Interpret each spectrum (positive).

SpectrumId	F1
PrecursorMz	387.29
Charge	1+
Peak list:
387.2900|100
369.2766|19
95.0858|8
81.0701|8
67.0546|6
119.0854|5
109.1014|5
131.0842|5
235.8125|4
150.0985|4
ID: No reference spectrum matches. No confident formula. Small ions: 119.0854 C9H11+, 109.1014 C8H13+, 95.0858 C7H11+, 81.0701 C6H9+, 67.0546 C5H7+. Eluted at 6.8 min.

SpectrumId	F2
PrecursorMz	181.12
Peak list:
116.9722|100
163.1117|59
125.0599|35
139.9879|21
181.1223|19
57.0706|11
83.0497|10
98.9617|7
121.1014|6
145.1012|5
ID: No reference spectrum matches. No confident formula. Eluted at 7.2 min.

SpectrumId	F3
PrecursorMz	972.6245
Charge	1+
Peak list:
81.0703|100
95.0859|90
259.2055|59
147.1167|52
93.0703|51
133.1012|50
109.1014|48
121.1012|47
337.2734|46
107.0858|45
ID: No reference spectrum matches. No confident formula. Small ions: 147.1167 C11H15+, 109.1014 C8H13+, 107.0858 C8H11+, 95.0859 C7H11+, 93.0703 C7H9+, 81.0703 C6H9+. Eluted at 7.8 min.

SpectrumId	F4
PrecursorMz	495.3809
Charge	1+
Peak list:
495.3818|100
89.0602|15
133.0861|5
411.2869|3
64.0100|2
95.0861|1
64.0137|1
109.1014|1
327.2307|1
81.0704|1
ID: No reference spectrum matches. No confident formula. Small ions: 109.1014 C8H13+, 95.0861 C7H11+, 89.0602 C4H9O2+. Eluted at 7.4 min.

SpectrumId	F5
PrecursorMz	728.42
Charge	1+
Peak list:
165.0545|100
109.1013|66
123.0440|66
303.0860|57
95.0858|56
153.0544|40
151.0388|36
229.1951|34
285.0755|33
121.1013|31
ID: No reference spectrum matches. No confident formula. Small ions: 153.0544 C8H9O3+, 123.0440 C7H7O2+, 109.1013 C8H13+, 95.0858 C7H11+. Eluted at 7.2 min.

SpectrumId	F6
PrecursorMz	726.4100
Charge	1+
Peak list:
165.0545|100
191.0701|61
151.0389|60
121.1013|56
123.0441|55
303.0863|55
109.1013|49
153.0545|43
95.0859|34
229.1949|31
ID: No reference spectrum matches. No confident formula. Small ions: 153.0545 C8H9O3+, 123.0441 C7H7O2+, 109.1013 C8H13+, 95.0859 C7H11+. Eluted at 6.5 min.

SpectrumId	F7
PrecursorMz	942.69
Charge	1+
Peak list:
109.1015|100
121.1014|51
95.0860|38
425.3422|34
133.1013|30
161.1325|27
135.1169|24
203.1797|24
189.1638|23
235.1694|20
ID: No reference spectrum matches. No confident formula. Small ions: 161.1325 C12H17+, 109.1015 C8H13+, 95.0860 C7H11+. Eluted at 7.3 min.

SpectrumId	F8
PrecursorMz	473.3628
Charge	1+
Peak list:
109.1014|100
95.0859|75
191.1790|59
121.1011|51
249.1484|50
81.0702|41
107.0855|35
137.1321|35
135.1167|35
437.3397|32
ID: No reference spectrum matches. No confident formula. Small ions: 137.1321 C10H17+, 109.1014 C8H13+, 107.0855 C8H11+, 95.0859 C7H11+, 81.0702 C6H9+. Eluted at 6.3 min.

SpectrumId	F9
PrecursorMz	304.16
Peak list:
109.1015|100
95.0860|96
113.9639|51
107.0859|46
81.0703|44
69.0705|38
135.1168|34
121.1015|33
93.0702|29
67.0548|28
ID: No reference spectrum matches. No confident formula. Small ions: 109.1015 C8H13+, 107.0859 C8H11+, 95.0860 C7H11+, 93.0702 C7H9+, 81.0703 C6H9+, 67.0548 C5H7+. Eluted at 7.3 min.

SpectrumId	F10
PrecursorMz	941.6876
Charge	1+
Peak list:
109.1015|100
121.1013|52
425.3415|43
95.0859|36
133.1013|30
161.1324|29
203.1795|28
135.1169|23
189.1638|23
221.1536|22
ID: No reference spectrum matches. No confident formula. Small ions: 161.1324 C12H17+, 109.1015 C8H13+, 95.0859 C7H11+. Eluted at 7.3 min.

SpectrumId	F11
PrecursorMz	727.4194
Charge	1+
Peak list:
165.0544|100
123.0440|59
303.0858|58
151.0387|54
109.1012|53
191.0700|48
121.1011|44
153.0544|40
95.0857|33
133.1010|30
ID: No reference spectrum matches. No confident formula. Small ions: 153.0544 C8H9O3+, 151.0387 C8H7O3+, 123.0440 C7H7O2+, 109.1012 C8H13+, 95.0857 C7H11+. Eluted at 6.4 min.

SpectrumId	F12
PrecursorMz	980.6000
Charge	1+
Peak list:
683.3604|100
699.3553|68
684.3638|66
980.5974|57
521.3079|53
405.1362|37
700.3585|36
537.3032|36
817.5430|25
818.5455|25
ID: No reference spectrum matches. No confident formula. Eluted at 8.1 min.

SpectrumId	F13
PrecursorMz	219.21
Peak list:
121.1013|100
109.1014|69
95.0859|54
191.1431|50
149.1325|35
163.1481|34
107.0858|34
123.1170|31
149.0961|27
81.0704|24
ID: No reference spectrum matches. No confident formula. Small ions: 163.1481 C12H19+, 149.1325 C11H17+, 123.1170 C9H15+, 109.1014 C8H13+, 107.0858 C8H11+, 95.0859 C7H11+, 81.0704 C6H9+. Eluted at 7.5 min.

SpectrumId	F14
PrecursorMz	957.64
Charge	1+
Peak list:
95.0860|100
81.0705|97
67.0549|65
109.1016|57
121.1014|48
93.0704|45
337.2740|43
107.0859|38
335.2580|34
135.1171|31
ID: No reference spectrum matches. No confident formula. Small ions: 109.1016 C8H13+, 107.0859 C8H11+, 95.0860 C7H11+, 93.0704 C7H9+, 81.0705 C6H9+. Eluted at 8.8 min.

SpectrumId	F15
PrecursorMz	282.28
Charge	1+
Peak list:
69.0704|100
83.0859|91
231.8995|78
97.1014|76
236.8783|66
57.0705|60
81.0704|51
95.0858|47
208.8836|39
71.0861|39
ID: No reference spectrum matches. No confident formula. Small ions: 97.1014 C7H13+, 95.0858 C7H11+, 83.0859 C6H11+, 81.0704 C6H9+, 71.0861 C5H11+, 69.0704 C5H9+, 57.0705 C4H9+. Eluted at 6.9 min.

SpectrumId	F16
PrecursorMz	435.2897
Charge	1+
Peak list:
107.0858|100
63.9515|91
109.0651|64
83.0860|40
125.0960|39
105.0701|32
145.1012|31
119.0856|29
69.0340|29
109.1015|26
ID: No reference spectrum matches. No confident formula. Small ions: 145.1012 C11H13+, 125.0960 C8H13O+, 119.0856 C9H11+, 109.1015 C8H13+, 109.0651 C7H9O+, 107.0858 C8H11+, 105.0701 C8H9+, 83.0860 C6H11+, 69.0340 C4H5O+. Eluted at 6.4 min.

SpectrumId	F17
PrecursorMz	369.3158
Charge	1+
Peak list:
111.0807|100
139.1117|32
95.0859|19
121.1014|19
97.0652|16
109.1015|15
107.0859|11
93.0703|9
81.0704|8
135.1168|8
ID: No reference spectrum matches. No confident formula. Small ions: 139.1117 C9H15O+, 111.0807 C7H11O+, 109.1015 C8H13+, 107.0859 C8H11+, 97.0652 C6H9O+, 95.0859 C7H11+, 93.0703 C7H9+, 81.0704 C6H9+. Eluted at 7.4 min.

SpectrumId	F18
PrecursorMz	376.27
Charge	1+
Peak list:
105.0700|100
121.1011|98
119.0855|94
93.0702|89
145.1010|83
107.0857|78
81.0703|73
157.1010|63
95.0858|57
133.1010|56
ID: Tentative composition C27H35O+. The selected precursor is its M+1 isotope peak. Confidence 0.61. Eluted at 6.6 min.

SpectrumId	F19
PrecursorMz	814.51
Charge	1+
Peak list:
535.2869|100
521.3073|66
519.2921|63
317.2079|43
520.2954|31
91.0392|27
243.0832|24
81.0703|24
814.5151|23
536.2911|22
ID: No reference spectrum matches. No confident formula. Small ions: 91.0392 C3H7O3+, 81.0703 C6H9+. Eluted at 8.2 min.

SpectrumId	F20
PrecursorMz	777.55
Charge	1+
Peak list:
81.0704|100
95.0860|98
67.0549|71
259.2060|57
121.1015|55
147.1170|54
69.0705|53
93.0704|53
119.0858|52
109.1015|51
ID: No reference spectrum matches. No confident formula. Small ions: 147.1170 C11H15+, 119.0858 C9H11+, 109.1015 C8H13+, 95.0860 C7H11+, 93.0704 C7H9+, 81.0704 C6H9+, 69.0705 C5H9+. Eluted at 8.2 min.

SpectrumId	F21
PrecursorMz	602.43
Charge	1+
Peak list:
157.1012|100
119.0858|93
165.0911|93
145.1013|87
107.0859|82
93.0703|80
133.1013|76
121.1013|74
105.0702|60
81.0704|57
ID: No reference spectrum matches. No confident formula. Small ions: 157.1012 C12H13+, 145.1013 C11H13+, 119.0858 C9H11+, 107.0859 C8H11+, 105.0702 C8H9+, 93.0703 C7H9+, 81.0704 C6H9+. Eluted at 7.0 min.

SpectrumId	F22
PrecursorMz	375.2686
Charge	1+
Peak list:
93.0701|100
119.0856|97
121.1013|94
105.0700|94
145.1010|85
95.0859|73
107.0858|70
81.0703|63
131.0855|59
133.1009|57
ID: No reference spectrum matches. No confident formula. Small ions: 145.1010 C11H13+, 131.0855 C10H11+, 119.0856 C9H11+, 107.0858 C8H11+, 105.0700 C8H9+, 95.0859 C7H11+, 93.0701 C7H9+, 81.0703 C6H9+. Eluted at 6.8 min.

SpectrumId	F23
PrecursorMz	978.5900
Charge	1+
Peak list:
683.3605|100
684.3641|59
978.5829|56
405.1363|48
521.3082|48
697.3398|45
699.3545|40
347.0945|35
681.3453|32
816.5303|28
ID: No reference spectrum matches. No confident formula. Eluted at 7.8 min.

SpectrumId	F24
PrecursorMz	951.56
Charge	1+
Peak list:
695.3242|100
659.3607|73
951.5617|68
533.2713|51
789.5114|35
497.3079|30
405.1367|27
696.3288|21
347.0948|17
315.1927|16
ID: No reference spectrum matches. No confident formula. Eluted at 8.3 min.

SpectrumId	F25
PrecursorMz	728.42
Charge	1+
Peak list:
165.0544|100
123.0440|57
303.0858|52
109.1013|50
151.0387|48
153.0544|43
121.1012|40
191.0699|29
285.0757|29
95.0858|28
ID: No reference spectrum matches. No confident formula. Small ions: 153.0544 C8H9O3+, 151.0387 C8H7O3+, 123.0440 C7H7O2+, 109.1013 C8H13+, 95.0858 C7H11+. Eluted at 6.5 min.

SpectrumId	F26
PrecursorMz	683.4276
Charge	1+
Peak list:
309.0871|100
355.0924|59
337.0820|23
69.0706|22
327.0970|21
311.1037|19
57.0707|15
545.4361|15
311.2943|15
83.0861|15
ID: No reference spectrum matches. No confident formula. Small ions: 83.0861 C6H11+. Eluted at 8.6 min.

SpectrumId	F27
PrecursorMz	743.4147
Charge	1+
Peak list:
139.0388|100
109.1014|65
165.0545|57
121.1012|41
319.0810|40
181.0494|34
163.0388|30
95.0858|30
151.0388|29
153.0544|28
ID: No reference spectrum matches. No confident formula. Small ions: 153.0544 C8H9O3+, 139.0388 C7H7O3+, 109.1014 C8H13+, 95.0858 C7H11+. Eluted at 6.8 min.

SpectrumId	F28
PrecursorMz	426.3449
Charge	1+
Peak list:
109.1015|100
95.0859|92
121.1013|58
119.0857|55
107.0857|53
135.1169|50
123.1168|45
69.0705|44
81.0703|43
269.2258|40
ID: Tentative composition C29H45O2+. The selected precursor is its M+1 isotope peak. Confidence 0.78. Eluted at 7.5 min.

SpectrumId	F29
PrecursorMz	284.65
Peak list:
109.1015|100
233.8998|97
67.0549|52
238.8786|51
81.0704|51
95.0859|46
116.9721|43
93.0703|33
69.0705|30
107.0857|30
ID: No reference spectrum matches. No confident formula. Small ions: 81.0704 C6H9+, 69.0705 C5H9+, 67.0549 C5H7+. Eluted at 7.3 min.

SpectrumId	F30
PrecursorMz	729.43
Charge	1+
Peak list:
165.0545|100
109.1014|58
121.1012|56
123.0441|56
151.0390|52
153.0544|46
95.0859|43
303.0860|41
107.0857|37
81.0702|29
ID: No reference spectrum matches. No confident formula. Small ions: 153.0544 C8H9O3+, 123.0441 C7H7O2+, 109.1014 C8H13+, 107.0857 C8H11+, 95.0859 C7H11+, 81.0702 C6H9+. Eluted at 6.5 min.

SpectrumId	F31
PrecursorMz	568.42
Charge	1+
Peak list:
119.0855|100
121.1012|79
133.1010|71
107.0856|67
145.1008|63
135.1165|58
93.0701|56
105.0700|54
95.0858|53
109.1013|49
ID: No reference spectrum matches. No confident formula. Small ions: 145.1008 C11H13+, 119.0855 C9H11+, 109.1013 C8H13+, 107.0856 C8H11+, 105.0700 C8H9+, 95.0858 C7H11+, 93.0701 C7H9+. Eluted at 8.0 min.

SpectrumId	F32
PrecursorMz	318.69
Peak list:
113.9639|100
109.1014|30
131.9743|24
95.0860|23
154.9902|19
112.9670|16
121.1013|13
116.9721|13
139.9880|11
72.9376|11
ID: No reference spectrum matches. No confident formula. Small ions: 109.1014 C8H13+, 95.0860 C7H11+. Eluted at 7.4 min.

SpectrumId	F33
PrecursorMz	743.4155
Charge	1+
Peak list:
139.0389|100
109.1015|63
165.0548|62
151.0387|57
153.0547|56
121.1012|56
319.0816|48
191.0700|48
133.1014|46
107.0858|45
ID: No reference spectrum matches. No confident formula. Small ions: 153.0547 C8H9O3+, 151.0387 C8H7O3+, 139.0389 C7H7O3+, 109.1015 C8H13+, 107.0858 C8H11+. Eluted at 6.2 min.

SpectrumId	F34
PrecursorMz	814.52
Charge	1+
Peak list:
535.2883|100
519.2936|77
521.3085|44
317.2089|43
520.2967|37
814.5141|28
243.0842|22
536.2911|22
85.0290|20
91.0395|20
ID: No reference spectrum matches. No confident formula. Small ions: 91.0395 C3H7O3+, 85.0290 C4H5O2+. Eluted at 8.3 min.

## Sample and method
Organism: Euphorbiaceae
MS platform: Q-Exactive Plus
Preparation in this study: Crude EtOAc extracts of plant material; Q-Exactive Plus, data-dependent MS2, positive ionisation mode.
Setting: New Caledonia
Material: plant crude extract
Extract: ethyl acetate
Method: Q-Exactive Plus, ddMS2, positive mode
Project: New Caledonian Euphorbiaceae part1
